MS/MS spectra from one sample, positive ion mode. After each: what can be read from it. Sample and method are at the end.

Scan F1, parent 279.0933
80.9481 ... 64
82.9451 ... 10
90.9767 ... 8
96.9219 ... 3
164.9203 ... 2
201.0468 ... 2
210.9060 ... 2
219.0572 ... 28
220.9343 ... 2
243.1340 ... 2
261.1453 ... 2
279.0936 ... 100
Best ion formula, uncertain: C18H16OP+. This scan alone may not settle the call. RT = 0.6 min

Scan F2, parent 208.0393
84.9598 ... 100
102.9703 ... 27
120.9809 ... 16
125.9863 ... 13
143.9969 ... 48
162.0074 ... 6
Likely calcium adduct ion: CaC7H10N3O2+. Confidence 0.80. RT = 0.6 min

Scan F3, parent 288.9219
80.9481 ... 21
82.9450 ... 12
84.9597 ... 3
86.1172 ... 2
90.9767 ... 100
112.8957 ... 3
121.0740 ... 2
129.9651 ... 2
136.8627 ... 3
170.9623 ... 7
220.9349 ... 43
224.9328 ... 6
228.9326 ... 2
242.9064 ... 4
Likely inorganic or metal-containing ion. Confidence 0.80. RT = 0.6 min

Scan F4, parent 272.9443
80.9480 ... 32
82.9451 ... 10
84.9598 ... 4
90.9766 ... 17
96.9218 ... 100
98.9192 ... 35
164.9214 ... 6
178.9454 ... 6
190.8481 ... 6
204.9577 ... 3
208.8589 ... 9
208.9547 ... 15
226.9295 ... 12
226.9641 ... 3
Likely inorganic or metal-containing ion. Confidence 0.80. RT = 0.6 min

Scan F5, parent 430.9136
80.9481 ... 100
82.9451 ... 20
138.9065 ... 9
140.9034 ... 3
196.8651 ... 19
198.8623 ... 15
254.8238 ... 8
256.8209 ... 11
Likely inorganic or metal-containing ion. Confidence 0.80. RT = 0.6 min

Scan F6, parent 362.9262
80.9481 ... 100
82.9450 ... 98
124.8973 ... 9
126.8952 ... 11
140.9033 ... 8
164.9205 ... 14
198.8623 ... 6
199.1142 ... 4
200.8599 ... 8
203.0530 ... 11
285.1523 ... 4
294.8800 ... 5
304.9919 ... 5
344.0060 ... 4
Likely inorganic or metal-containing ion. Confidence 0.80. RT = 0.6 min

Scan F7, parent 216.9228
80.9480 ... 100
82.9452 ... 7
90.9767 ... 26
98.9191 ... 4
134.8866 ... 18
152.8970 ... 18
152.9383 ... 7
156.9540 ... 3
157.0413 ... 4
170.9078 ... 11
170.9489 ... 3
Likely inorganic or metal-containing ion. Confidence 0.80. RT = 0.6 min

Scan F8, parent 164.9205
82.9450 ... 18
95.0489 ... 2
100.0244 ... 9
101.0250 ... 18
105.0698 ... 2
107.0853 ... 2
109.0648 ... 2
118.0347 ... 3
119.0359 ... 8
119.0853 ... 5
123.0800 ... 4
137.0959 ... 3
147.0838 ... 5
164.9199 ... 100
No annotation. RT = 0.6 min

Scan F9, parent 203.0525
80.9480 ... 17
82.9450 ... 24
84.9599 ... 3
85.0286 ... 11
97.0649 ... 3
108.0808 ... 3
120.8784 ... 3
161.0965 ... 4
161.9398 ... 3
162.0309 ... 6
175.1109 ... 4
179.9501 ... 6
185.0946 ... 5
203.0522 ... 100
The ion is C6H12NaO6+. This scan alone may not settle the call. RT = 0.6 min

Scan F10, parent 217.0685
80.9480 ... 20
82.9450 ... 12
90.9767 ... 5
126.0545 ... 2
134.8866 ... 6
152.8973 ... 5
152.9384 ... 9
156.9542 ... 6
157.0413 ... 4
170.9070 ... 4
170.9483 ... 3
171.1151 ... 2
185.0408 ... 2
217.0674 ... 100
Likely inorganic or metal-containing ion. This scan alone may not settle the call. Confidence 0.78. RT = 0.7 min

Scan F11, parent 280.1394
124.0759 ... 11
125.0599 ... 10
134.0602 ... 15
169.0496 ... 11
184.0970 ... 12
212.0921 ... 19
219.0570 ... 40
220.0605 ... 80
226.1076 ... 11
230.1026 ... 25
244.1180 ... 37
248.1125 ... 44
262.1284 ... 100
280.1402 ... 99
C11H22NO7+; most likely C11H21NO7 as [M+H]+. No structure assigned. Confidence 0.85. RT = 0.7 min.
Peak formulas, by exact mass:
- 124.0759 = C7H10NO+
- 125.0599 = C7H9O2+
- 134.0602 = C8H8NO+
- 169.0496 = C8H9O4+
- 184.0970 = C9H14NO3+ (loss of C2H8O4)
- 212.0921 = C10H14NO4+ (loss of CH8O3)
- 226.1076 = C11H16NO4+ (loss of 3 H2O)
- 230.1026 = C10H16NO5+ (loss of CH6O2)
- 244.1180 = C11H18NO5+ (loss of 2 H2O)
- 248.1125 = C10H18NO6+ (loss of CH4O)
- 262.1284 = C11H20NO6+ (loss of H2O)
- 280.1402 = precursor

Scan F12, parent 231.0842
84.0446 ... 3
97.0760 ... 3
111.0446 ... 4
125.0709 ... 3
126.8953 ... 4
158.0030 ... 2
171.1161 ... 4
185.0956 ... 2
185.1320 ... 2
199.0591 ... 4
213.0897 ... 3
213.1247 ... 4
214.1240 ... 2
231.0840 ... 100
The ion is C8H16NaO6+. This scan alone may not settle the call. RT = 0.7 min

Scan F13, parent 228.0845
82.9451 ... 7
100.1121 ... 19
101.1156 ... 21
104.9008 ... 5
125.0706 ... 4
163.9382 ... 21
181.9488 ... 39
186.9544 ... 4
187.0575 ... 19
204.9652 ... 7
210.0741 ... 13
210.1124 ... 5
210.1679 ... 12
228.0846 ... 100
Best ion formula, uncertain: C8H15NNaO5+. This scan alone may not settle the call. RT = 0.7 min

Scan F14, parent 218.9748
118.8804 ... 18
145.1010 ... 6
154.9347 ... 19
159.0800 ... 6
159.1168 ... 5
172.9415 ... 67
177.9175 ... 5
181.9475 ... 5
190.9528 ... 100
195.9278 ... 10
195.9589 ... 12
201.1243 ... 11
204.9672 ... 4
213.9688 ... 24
Likely inorganic or metal-containing ion. Confidence 0.80. RT = 0.7 min

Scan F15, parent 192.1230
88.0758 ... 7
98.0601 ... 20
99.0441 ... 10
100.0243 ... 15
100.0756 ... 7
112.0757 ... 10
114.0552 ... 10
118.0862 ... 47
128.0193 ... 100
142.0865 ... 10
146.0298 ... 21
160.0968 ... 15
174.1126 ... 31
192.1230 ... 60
Best ion formula, uncertain: C8H18NO4+. RT = 0.8 min

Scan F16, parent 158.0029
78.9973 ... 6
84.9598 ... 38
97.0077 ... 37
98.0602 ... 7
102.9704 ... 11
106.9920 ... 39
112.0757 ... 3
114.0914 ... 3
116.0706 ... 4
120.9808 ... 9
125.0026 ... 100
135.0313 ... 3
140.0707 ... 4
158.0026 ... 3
Likely calcium adduct ion: CaC6H4N3+. Confidence 0.67. RT = 0.8 min

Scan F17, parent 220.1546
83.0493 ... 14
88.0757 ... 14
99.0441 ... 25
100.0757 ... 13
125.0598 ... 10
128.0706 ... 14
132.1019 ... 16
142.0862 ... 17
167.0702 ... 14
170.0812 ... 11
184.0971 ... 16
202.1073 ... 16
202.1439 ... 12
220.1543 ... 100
C10H22NO4+; most likely C10H21NO4 as [M+H]+. No structure assigned. Confidence 0.78. RT = 0.9 min.
Peak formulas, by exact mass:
- 83.0493 = C5H7O+
- 88.0757 = C4H10NO+
- 99.0441 = C5H7O2+
- 100.0757 = C5H10NO+
- 125.0598 = C7H9O2+ (loss of C3H13NO2)
- 132.1019 = C6H14NO2+ (loss of C4H8O2)
- 142.0862 = C7H12NO2+ (loss of C3H10O2)
- 202.1439 = C10H20NO3+ (loss of H2O)
- 220.1543 = precursor

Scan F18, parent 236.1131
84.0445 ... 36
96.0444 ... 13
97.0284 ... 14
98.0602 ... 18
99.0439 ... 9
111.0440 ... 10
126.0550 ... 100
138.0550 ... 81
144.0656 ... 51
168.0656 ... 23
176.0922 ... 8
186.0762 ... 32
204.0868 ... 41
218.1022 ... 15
[M+H]+ of C9H17NO6; probably Methyl 2-acetamido-2-deoxy-glucopyranoside, COC1OC(CO)C(O)C(O)C1NC(C)=O or a near isomer. Likely class: Organooxygen compounds. Confidence 0.77. RT = 0.9 min.
Peak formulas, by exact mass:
- 84.0445 = C4H6NO+
- 96.0444 = C5H6NO+
- 97.0284 = C5H5O2+
- 98.0602 = C5H8NO+
- 99.0439 = C5H7O2+
- 111.0440 = C6H7O2+
- 126.0550 = C6H8NO2+
- 138.0550 = C7H8NO2+ (loss of C2H10O4)
- 144.0656 = C6H10NO3+ (loss of C3H8O3)
- 168.0656 = C8H10NO3+ (loss of CH8O3)
- 176.0922 = C7H14NO4+ (loss of C2H4O2)
- 186.0762 = C8H12NO4+ (loss of CH6O2)
- 204.0868 = C8H14NO5+ (loss of CH4O)
- 218.1022 = C9H16NO5+ (loss of H2O)

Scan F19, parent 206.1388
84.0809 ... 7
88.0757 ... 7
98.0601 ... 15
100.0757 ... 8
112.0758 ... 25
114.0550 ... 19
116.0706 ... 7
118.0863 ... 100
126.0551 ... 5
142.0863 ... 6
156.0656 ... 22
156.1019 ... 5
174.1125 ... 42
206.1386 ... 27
C9H20NO4+; most likely C9H19NO4 as [M+H]+. No structure assigned. Confidence 0.74. RT = 1.0 min.
Peak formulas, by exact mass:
- 84.0809 = C5H10N+
- 88.0757 = C4H10NO+
- 98.0601 = C5H8NO+
- 100.0757 = C5H10NO+
- 112.0758 = C6H10NO+ (loss of C3H10O3)
- 116.0706 = C5H10NO2+ (loss of C4H10O2)
- 118.0863 = C5H12NO2+ (loss of C4H8O2)
- 126.0551 = C6H8NO2+ (loss of C3H12O2)
- 142.0863 = C7H12NO2+ (loss of C2H8O2)
- 156.1019 = C8H14NO2+ (loss of CH6O2)
- 174.1125 = C8H16NO3+ (loss of CH4O)
- 206.1386 = precursor

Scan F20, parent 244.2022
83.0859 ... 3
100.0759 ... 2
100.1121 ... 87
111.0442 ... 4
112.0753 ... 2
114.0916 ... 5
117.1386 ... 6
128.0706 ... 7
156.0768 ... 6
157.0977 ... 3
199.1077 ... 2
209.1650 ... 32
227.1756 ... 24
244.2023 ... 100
Tentatively N'-(6-aminohexyl)hexanediamide, NCCCCCCNC(=O)CCCCC(N)=O (C12H25N3O2, [M+H]+). Confidence 0.51. RT = 1.1 min.
Chance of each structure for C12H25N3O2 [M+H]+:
- N'-(6-aminohexyl)hexanediamide, NCCCCCCNC(=O)CCCCC(N)=O: 51%
- something else: 49%
Peak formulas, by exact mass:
- 100.1121 = C6H14N+
- 111.0442 = C6H7O2+
- 114.0916 = C6H12NO+
- 117.1386 = C6H17N2+
- 128.0706 = C6H10NO2+
- 209.1650 = C12H21N2O+ (loss of H2O + NH3)
- 227.1756 = C12H23N2O2+ (loss of NH3)
- 244.2023 = precursor

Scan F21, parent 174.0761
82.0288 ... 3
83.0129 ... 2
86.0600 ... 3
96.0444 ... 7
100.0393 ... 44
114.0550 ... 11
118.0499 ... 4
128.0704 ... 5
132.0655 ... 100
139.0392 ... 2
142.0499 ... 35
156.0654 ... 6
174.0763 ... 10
C7H12NO4+; most likely C7H11NO4 as [M+H]+. No structure assigned. Confidence 0.89. RT = 1.4 min.
Peak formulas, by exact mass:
- 96.0444 = C5H6NO+ (loss of C2H6O3)
- 100.0393 = C4H6NO2+ (loss of C3H6O2)
- 114.0550 = C5H8NO2+ (loss of C2H4O2)
- 128.0704 = C6H10NO2+ (loss of CH2O2)
- 132.0655 = C5H10NO3+ (loss of C2H2O)
- 142.0499 = C6H8NO3+ (loss of CH4O)
- 156.0654 = C7H10NO3+ (loss of H2O)
- 174.0763 = precursor

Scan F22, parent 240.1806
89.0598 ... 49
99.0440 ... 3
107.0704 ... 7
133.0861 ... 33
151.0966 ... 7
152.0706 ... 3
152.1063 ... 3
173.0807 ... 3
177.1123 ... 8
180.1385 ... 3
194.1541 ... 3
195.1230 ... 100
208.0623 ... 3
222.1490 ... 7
[M+NH4]+ of C10H22O5, probably 3,6,9,12-Tetraoxatetradecan-1-ol, CCOCCOCCOCCOCCO. Likely class: Organooxygen compounds. Confidence 0.71. RT = 1.8 min.
Chance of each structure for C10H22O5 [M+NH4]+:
- 3,6,9,12-Tetraoxatetradecan-1-ol, CCOCCOCCOCCOCCO: 71%
- something else: 29%
Peak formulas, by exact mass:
- 89.0598 = C4H9O2+
- 107.0704 = C4H11O3+ (piece *OCCOCCO)
- 151.0966 = C6H15O4+ (piece *OCCOCCOCCO)
- 177.1123 = C8H17O4+ (loss of C2H9NO)
- 195.1230 = C8H19O5+ (loss of C2H7N)

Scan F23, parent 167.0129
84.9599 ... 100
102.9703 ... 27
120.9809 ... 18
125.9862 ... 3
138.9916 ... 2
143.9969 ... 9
Likely inorganic or metal-containing ion. Confidence 0.80. RT = 1.9 min

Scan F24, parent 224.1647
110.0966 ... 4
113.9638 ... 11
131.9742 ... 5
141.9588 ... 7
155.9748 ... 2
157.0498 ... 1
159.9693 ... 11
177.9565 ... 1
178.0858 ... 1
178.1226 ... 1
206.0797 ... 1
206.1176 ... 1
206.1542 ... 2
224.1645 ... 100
Best ion formula, uncertain: C13H22NO2+. This scan alone may not settle the call. RT = 2.0 min

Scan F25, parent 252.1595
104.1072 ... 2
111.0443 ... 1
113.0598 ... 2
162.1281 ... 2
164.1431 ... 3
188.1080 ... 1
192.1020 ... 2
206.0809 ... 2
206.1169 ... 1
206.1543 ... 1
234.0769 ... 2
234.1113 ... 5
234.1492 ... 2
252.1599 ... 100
Best ion formula, uncertain: C14H22NO3+. Confidence 0.60. RT = 2.0 min.
Peak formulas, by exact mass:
- 104.1072 = C5H14NO+
- 111.0443 = C6H7O2+
- 113.0598 = C6H9O2+
- 162.1281 = C11H16N+ (loss of C3H6O3)
- 164.1431 = C11H18N+ (loss of C3H4O3)
- 188.1080 = C12H14NO+ (loss of C2H8O2)
- 192.1020 = C11H14NO2+ (loss of C3H8O)
- 206.1169 = C12H16NO2+ (loss of C2H6O)
- 206.1543 = C13H20NO+ (loss of CH2O2)
- 234.1492 = C14H20NO2+ (loss of H2O)
- 252.1599 = precursor

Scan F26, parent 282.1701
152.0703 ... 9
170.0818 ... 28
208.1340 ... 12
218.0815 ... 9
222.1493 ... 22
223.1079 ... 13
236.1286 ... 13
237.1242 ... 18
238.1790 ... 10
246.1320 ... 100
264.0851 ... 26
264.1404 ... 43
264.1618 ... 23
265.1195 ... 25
Mass differences fit C2H6O to 236.1286, C2H4O2 to 222.1493. By mass alone: 152.0703 C8H10NO2+. RT = 2.0 min

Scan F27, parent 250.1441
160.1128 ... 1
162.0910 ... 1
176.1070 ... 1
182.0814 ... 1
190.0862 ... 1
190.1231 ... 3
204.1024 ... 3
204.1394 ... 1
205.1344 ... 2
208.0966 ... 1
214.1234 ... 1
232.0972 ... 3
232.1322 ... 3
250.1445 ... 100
The ion is C14H20NO3+. Confidence 0.95. RT = 2.1 min.
Peak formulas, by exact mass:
- 160.1128 = C11H14N+ (loss of C3H6O3)
- 162.0910 = C10H12NO+ (loss of C4H8O2)
- 176.1070 = C11H14NO+ (loss of C3H6O2)
- 182.0814 = C9H12NO3+ (loss of C5H8)
- 190.0862 = C11H12NO2+ (loss of C3H8O)
- 190.1231 = C12H16NO+ (loss of C2H4O2)
- 204.1024 = C12H14NO2+ (loss of C2H6O)
- 204.1394 = C13H18NO+ (loss of CH2O2)
- 208.0966 = C11H14NO3+ (loss of C3H6)
- 214.1234 = C14H16NO+ (loss of 2 H2O)
- 250.1445 = precursor

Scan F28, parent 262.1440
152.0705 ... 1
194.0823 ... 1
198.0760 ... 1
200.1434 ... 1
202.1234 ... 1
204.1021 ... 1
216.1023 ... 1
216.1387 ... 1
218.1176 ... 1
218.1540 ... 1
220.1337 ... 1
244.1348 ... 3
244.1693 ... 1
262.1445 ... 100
The ion is C15H20NO3+. Confidence 1.00. RT = 2.2 min.
Peak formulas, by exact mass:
- 152.0705 = C8H10NO2+
- 200.1434 = C14H18N+ (loss of CH2O3)
- 202.1234 = C13H16NO+ (loss of C2H4O2)
- 204.1021 = C12H14NO2+ (loss of C3H6O)
- 216.1023 = C13H14NO2+ (loss of C2H6O)
- 216.1387 = C14H18NO+ (loss of CH2O2)
- 218.1176 = C13H16NO2+ (loss of C2H4O)
- 218.1540 = C14H20NO+ (loss of CO2)
- 220.1337 = C13H18NO2+ (loss of C2H2O)
- 262.1445 = precursor

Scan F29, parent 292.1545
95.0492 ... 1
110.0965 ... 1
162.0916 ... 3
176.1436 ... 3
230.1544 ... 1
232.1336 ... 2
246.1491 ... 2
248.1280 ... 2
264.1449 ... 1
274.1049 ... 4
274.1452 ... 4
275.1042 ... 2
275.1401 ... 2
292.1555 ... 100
The ion is C16H22NO4+. Confidence 0.99. RT = 2.3 min.
Peak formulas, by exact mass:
- 95.0492 = C6H7O+
- 110.0965 = C7H12N+
- 162.0916 = C10H12NO+
- 176.1436 = C12H18N+
- 230.1544 = C15H20NO+ (loss of CH2O3)
- 232.1336 = C14H18NO2+ (loss of C2H4O2)
- 246.1491 = C15H20NO2+ (loss of CH2O2)
- 248.1280 = C14H18NO3+ (loss of C2H4O)
- 292.1555 = precursor

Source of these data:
Source given for the study: environmental samples
Acquired on: Q Exactive
Extract: solid phase extraction (PPL), methanol
Method: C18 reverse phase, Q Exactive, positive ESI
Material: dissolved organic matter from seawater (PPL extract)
Study: Lab ETNP 2017 and 2018
Tags: DOM, marine metabolomes
